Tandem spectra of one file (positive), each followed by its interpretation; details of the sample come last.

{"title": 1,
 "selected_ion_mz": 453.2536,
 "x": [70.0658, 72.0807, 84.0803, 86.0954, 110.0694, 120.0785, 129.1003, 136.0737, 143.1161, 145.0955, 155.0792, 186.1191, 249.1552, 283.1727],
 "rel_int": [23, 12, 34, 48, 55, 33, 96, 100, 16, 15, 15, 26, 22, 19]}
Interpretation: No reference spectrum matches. No formula scored well. By mass alone: 86.0954 C5H12N+, 84.0803 C5H10N+, 72.0807 C4H10N+, 70.0658 C4H8N+. Often a marker: 86.0954 (leucine or isoleucine immonium), 84.0803 (lysine or pipecolate immonium), 70.0658 (proline immonium); isomers are possible. Retention time: 3.2 min.

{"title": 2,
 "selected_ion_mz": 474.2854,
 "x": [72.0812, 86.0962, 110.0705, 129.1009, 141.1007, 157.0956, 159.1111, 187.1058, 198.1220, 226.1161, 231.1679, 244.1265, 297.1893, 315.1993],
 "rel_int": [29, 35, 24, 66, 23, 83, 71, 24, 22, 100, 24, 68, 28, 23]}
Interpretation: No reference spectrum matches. No formula scored well. By mass alone: 86.0962 C5H12N+, 72.0812 C4H10N+. Often a marker: 86.0962 (leucine or isoleucine immonium); isomers are possible. Retention time: 3.2 min.

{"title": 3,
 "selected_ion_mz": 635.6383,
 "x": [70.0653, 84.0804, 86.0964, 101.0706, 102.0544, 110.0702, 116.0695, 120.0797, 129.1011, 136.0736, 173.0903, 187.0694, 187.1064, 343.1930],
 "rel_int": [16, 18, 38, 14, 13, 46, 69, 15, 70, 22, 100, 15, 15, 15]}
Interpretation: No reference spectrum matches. No formula scored well. By mass alone: 116.0695 C5H10NO2+, 102.0544 C4H8NO2+, 101.0706 C4H9N2O+, 86.0964 C5H12N+, 84.0804 C5H10N+, 70.0653 C4H8N+. Often a marker: 86.0964 (leucine or isoleucine immonium), 84.0804 (lysine or pipecolate immonium), 70.0653 (proline immonium); isomers are possible. Retention time: 3.2 min.

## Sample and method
Source given for the study: food metagenome
Mass spectrometer: maXis
Preparation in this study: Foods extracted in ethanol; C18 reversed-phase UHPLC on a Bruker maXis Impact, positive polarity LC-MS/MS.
This injection: material: food; extract: ethanol; dose: 1x dilution; method: C18 RP-UHPLC, positive mode, maXis Impact
Study: FOOD Project - Plate 1
